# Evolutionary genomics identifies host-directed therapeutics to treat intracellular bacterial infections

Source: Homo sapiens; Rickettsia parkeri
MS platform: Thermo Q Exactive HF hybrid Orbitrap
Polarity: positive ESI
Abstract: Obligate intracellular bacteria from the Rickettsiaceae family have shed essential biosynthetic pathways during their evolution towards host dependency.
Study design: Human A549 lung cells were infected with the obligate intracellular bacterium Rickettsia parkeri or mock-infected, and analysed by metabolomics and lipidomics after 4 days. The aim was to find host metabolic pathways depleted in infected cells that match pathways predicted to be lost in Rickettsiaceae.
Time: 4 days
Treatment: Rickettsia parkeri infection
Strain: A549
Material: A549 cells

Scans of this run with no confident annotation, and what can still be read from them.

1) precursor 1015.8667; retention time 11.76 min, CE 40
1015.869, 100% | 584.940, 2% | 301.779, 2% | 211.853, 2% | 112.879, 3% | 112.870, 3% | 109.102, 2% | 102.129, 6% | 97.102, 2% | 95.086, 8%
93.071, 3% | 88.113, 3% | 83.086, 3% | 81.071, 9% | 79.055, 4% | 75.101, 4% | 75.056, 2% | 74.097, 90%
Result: Composition C65H116NaO6+; not identified further. This ion alone may not settle the call.

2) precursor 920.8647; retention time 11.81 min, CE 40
675.630, 13% | 649.615, 10% C42H81O4+ | 647.598, 27% | 633.583, 7% | 621.583, 16% | 619.568, 15% | 605.551, 7% | 549.489, 12% | 109.102, 12% C8H13+ | 97.102, 10% C7H13+
95.086, 28% C7H11+ | 85.102, 13% C6H13+ | 83.086, 13% C6H11+ | 81.071, 25% C6H9+ | 74.097, 100% | 71.086, 20% C5H11+ | 69.071, 19% C5H9+ | 67.055, 19% C5H7+
Result: Composition C58H114NO6+; not identified further. Likely class: Glycerolipids. A better scan would help confirm this.

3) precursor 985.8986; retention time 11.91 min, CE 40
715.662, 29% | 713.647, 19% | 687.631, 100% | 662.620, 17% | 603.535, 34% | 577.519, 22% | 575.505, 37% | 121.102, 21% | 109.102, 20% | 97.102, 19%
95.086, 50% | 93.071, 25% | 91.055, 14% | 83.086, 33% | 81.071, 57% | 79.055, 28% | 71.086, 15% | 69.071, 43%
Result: Best ion formula, uncertain: C63H118NO6+.

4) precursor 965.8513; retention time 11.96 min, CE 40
965.852, 100% C61H114NaO6+ (precursor) | 711.627, 2% | 683.598, 2% C43H80NaO4+ | 301.809, 2% | 121.101, 3% C9H13+ | 109.102, 3% C8H13+ | 107.086, 2% C8H11+ | 102.129, 2% | 97.102, 3% C7H13+ | 95.086, 7% C7H11+
93.071, 2% C7H9+ | 85.102, 3% C6H13+ | 83.086, 5% C6H11+ | 81.071, 7% C6H9+ | 79.055, 3% C6H7+ | 71.086, 4% C5H11+ | 69.071, 6% C5H9+ | 67.055, 7% C5H7+
Result: Best ion formula, uncertain: C61H114NaO6+.

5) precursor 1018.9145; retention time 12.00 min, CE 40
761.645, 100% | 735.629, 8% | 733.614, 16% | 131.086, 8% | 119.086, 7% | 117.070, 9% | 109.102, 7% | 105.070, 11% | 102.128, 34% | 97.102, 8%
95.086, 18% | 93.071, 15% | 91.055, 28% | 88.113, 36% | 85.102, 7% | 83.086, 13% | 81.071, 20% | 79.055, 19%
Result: Fragments with one fitting formula: 131.086 C10H11+, 119.086 C9H11+, 117.070 C9H9+, 109.102 C8H13+, 105.070 C8H9+, 102.128 C6H16N+, 97.102 C7H13+, 95.086 C7H11+, 93.071 C7H9+, 91.055 C7H7+, 88.113 C5H14N+, 85.102 C6H13+, 83.086 C6H11+, 81.071 C6H9+, 79.055 C6H7+. Often a marker: 91.055 (benzyl or tropylium); isomers are possible. No formula scored well. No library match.

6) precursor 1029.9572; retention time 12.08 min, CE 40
730.680, 100% | 729.676, 37% C43H89N2O6+ | 716.665, 27% | 715.660, 12% C42H87N2O6+ | 702.650, 20% | 618.554, 30% | 617.552, 19% C35H73N2O6+ | 604.540, 35% | 603.535, 24% C34H71N2O6+ | 121.102, 19% C9H13+
109.102, 22% C8H13+ | 102.128, 26% C6H16N+ | 97.102, 26% C7H13+ | 95.086, 57% C7H11+ | 93.071, 17% C7H9+ | 83.086, 40% C6H11+ | 81.071, 64% C6H9+ | 79.055, 23% C6H7+
Result: Best ion formula, uncertain: C65H125N2O6+. This ion alone may not settle the call.

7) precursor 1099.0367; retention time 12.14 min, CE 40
867.521, 2% | 599.668, 1% | 462.339, 1% | 301.787, 2% | 144.175, 2% | 103.973, 2% | 102.128, 100% | 88.113, 82% | 85.102, 9% C6H13+
Result: Best ion formula, uncertain: C71H136NO6+. A better scan would help confirm this.

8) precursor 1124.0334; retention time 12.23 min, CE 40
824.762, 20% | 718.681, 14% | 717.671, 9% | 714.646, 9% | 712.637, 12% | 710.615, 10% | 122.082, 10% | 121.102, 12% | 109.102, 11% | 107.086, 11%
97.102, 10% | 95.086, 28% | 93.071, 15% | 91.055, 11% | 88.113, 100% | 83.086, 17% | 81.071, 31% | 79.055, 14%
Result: Fragments with one fitting formula: 122.082 C4H12NO3+, 121.102 C9H13+, 109.102 C8H13+, 107.086 C8H11+, 97.102 C7H13+, 95.086 C7H11+, 93.071 C7H9+, 91.055 C7H7+, 88.113 C5H14N+, 83.086 C6H11+, 81.071 C6H9+, 79.055 C6H7+. No formula scored well. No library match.

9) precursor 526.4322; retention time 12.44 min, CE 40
488.529, 9% | 327.202, 69% | 301.782, 14% | 290.920, 7% | 282.696, 8% | 244.303, 7% | 177.112, 15% | 154.977, 6% | 133.086, 54% | 102.128, 18%
100.122, 7% | 89.060, 100% | 88.113, 16% | 77.976, 6% | 77.925, 8% | 64.987, 8% HO4+
Result: Likely formula C27H56O8 ([M+NH4]+, ion C27H60NO8+). Likely class: Organooxygen compounds.
Chance of each structure for C27H56O8 [M+NH4]+: CCCCCCCCCCCCCOCCOCCOCCOCCOCCOCCOCCO: 0.26 | CCCCCCCCCCCC(C)OCCOCCOCCOCCOCCOCCOCCO (in silico): 0.06 | none of these: 0.68

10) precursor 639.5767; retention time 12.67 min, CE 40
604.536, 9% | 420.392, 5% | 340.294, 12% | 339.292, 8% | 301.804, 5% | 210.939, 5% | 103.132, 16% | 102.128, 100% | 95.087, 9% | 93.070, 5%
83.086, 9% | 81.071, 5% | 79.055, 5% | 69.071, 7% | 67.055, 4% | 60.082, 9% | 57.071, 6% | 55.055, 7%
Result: Composition C39H76NO5+; not identified further. Likely class: Glycerolipids. The selected precursor is its M+1 isotope peak.

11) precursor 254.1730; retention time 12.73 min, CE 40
254.173, 23% C12H25NNaO3+ (precursor) | 225.258, 4% | 194.115, 100% C9H17NNaO2+ loss of C3H8O | 95.060, 4% | 57.071, 5% C4H9+
Result: Best ion formula, uncertain: C12H25NNaO3+. A better scan would help confirm this.

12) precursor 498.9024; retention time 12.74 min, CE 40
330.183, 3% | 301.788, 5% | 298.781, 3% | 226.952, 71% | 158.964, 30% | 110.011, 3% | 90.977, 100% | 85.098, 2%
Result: Likely salt cluster ion: C7H3O10F6Na6+.

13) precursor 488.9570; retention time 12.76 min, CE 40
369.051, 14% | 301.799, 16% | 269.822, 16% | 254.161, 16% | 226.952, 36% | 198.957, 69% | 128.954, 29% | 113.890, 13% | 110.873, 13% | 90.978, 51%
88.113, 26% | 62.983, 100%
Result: Reads as inorganic or metal-containing ion.

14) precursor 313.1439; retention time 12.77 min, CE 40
301.783, 9% | 262.188, 3% | 213.841, 3% | 149.024, 28% C8H5O3+ | 126.128, 7% | 91.055, 100% C7H7+ | 62.982, 3% | 57.071, 7% C4H9+
Result: Likely Benzyl butyl phthalate, CCCCOC(=O)c1ccccc1C(=O)OCc1ccccc1 or a close isomer (C19H20O4, [M+H]+). Likely class: Benzene and substituted derivatives.
Chance of each structure for C19H20O4 [M+H]+: Benzyl butyl phthalate, CCCCOC(=O)c1ccccc1C(=O)OCc1ccccc1: 0.80 | none of these: 0.20

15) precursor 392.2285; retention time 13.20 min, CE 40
301.793, 6% | 170.605, 3% | 151.766, 3% | 113.060, 100% C6H9O2+ | 110.202, 3% | 104.583, 3% | 97.300, 3% | 86.459, 3% | 69.035, 14% C4H5O+
Result: Tentatively C=C(C)C(=O)OCCOCCOCCOCCOCCOC(=O)C(=C)C or a related isomer (C18H30O8, [M+NH4]+).
Chance of each structure for C18H30O8 [M+NH4]+: C=C(C)C(=O)OCCOCCOCCOCCOCCOC(=O)C(=C)C: 0.30 | C=C(C)C(=O)OC(C)OCCOCCOCCOC(C)OC(=O)C(=C)C: 0.03 | none of these: 0.67

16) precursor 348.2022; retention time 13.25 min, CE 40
327.227, 2% | 301.785, 3% | 174.025, 2% | 113.060, 100% C6H9O2+ | 69.035, 14% C4H5O+
Result: Tentatively Tetraethylene glycol dimethacrylate, C=C(C)C(=O)OCCOCCOCCOCCOC(=O)C(=C)C or a related isomer (C16H26O7, [M+NH4]+).
Chance of each structure for C16H26O7 [M+NH4]+: Tetraethylene glycol dimethacrylate, C=C(C)C(=O)OCCOCCOCCOCCOC(=O)C(=C)C: 0.33 | none of these: 0.67

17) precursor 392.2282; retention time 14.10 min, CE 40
315.759, 3% | 301.793, 10% | 189.162, 3% | 149.024, 5% C8H5O3+ | 113.060, 100% C6H9O2+ | 80.948, 3% | 69.034, 9% C4H5O+ | 67.077, 3%
Result: Tentatively C=C(C)C(=O)OCCOCCOCCOCCOCCOC(=O)C(=C)C or a related isomer (C18H30O8, [M+NH4]+).
Chance of each structure for C18H30O8 [M+NH4]+: C=C(C)C(=O)OCCOCCOCCOCCOCCOC(=O)C(=C)C: 0.30 | C=C(C)C(=O)OC(C)OCCOCCOCCOC(C)OC(=O)C(=C)C: 0.03 | none of these: 0.67
